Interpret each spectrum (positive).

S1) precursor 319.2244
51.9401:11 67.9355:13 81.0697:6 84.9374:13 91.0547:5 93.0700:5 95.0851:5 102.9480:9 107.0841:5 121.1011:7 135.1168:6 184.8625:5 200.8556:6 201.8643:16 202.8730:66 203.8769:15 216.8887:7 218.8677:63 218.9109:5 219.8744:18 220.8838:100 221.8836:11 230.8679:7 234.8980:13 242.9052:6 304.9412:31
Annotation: Fragments with one fitting formula: 135.1168 C10H15+, 121.1011 C9H13+, 95.0851 C7H11+, 93.0700 C7H9+, 91.0547 C7H7+, 81.0697 C6H9+. Eluted at 930 s. Collision energy 32.

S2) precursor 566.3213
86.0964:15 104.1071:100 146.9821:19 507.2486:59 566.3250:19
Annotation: Tentatively the lipid LPC 20:4 (C28H50NO7P, [M+Na]+). Eluted at 931 s. Collision energy 32.
Peak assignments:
86.0964 C5H12N+
104.1071 C5H14NO+
146.9821 C2H5NaO4P+
507.2486 C25H41NaO7P+ loss of C3H9N
566.3250 C28H50NNaO7P+ precursor

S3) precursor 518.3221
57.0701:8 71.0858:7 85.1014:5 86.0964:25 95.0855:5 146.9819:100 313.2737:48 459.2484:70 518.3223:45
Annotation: Likely the lipid LPC 16:0 (C24H50NO7P, [M+Na]+). Eluted at 931 s. Collision energy 32.
Peak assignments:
57.0701 C4H9+
71.0858 C5H11+
85.1014 C6H13+
86.0964 C5H12N+
95.0855 C7H11+
146.9819 C2H5NaO4P+
313.2737 C19H37O3+
459.2484 C21H41NaO7P+ loss of C3H9N
518.3223 C24H50NNaO7P+ precursor

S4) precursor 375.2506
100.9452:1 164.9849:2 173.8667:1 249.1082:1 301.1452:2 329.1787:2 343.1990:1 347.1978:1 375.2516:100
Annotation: Composition C21H36NaO4+; not identified further. Another ion of the same compound would help confirm this. Eluted at 932 s. Collision energy 32.

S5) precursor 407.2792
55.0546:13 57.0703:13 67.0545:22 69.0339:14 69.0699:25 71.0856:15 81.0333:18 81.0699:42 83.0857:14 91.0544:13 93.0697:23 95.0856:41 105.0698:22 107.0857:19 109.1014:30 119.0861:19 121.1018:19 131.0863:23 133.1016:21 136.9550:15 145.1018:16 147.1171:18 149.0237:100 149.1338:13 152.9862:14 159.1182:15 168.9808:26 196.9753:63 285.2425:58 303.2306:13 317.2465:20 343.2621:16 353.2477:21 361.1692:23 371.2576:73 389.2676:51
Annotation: Mass differences fit 2 H2O to 371.2576, 3 H2O to 353.2477. Fragments with one fitting formula: 147.1171 C11H15+, 145.1018 C11H13+, 133.1016 C10H13+, 121.1018 C9H13+, 119.0861 C9H11+, 109.1014 C8H13+, 107.0857 C8H11+, 105.0698 C8H9+, 95.0856 C7H11+, 93.0697 C7H9+, 91.0544 C7H7+, 83.0857 C6H11+, 81.0699 C6H9+, 81.0333 C5H5O+, 71.0856 C5H11+, 69.0699 C5H9+, 69.0339 C4H5O+, 67.0545 C5H7+, 57.0703 C4H9+, 55.0546 C4H7+. Eluted at 932 s. Collision energy 32.

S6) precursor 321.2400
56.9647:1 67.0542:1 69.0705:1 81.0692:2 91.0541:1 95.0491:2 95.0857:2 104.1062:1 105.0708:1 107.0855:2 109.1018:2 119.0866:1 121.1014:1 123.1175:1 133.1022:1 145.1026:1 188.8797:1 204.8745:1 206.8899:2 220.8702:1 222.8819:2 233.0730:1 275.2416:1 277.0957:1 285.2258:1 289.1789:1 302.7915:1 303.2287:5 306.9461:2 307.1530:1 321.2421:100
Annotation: Best ion formula, uncertain: C18H34NaO3+. Eluted at 933 s. Collision energy 32.
Candidates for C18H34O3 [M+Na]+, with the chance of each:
9% FA 18:1+1O, CCCCCCCCC1OC1CCCCCCCC(=O)O
91% other
Peak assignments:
67.0542 C5H7+
69.0705 C5H9+
81.0692 C6H9+
91.0541 C7H7+
95.0491 C6H7O+
95.0857 C7H11+
105.0708 C8H9+
107.0855 C8H11+
109.1018 C8H13+
119.0866 C9H11+
121.1014 C9H13+
123.1175 C9H15+ loss of C9H19NaO3
133.1022 C10H13+ loss of C8H21NaO3
303.2287 C18H32NaO2+ loss of H2O
321.2421 C18H34NaO3+ precursor

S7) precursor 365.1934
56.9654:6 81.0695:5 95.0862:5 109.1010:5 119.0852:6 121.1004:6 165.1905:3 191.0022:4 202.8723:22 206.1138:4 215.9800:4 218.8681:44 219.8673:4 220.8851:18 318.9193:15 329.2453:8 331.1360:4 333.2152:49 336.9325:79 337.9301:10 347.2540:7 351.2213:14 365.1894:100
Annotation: Fragments with one fitting formula: 119.0852 C9H11+, 109.1010 C8H13+, 81.0695 C6H9+. The spectrum may be mixed. Eluted at 934 s. Collision energy 32.

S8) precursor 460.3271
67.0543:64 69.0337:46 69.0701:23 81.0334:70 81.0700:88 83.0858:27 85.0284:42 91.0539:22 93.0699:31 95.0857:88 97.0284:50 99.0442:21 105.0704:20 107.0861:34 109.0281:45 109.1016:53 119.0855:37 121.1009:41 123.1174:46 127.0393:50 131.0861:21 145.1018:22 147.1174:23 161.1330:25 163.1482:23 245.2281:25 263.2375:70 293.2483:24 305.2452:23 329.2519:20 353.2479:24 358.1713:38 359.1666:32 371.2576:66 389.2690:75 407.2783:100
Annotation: Tentative formulas, best first: C24H46NO7+ (score 0.88, explains 92%). Assuming C24H46NO7+: main product ions: 407.2783 C24H39O5+, 389.2690 C24H37O4+, 371.2576 C24H35O3+, 293.2483 C19H33O2+, 263.2375 C18H31O+, 163.1482 C12H19+, 161.1330 C12H17+, 147.1174 C11H15+, 145.1018 C11H13+, 131.0861 C10H11+, 127.0393 C6H7O3+, 123.1174 C9H15+, 121.1009 C9H13+, 119.0855 C9H11+, 109.1016 C8H13+, 109.0281 C6H5O2+, 107.0861 C8H11+, 105.0704 C8H9+, 99.0442 C5H7O2+, 97.0284 C5H5O2+, 95.0857 C7H11+, 93.0699 C7H9+, 91.0539 C7H7+, 85.0284 C4H5O2+, 83.0858 C6H11+, 81.0700 C6H9+, 81.0334 C5H5O+, 69.0701 C5H9+, 69.0337 C4H5O+, 67.0543 C5H7+. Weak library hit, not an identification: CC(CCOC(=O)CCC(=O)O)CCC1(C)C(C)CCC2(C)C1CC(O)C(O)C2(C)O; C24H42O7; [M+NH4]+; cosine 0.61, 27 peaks. Eluted at 934 s. Collision energy 32.

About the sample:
Organism or sample type: Homo sapiens
MS platform: Thermo Q Exactive HF-X Orbitrap
Material: NIST SRM 1950 blood plasma
Run type: standard
Run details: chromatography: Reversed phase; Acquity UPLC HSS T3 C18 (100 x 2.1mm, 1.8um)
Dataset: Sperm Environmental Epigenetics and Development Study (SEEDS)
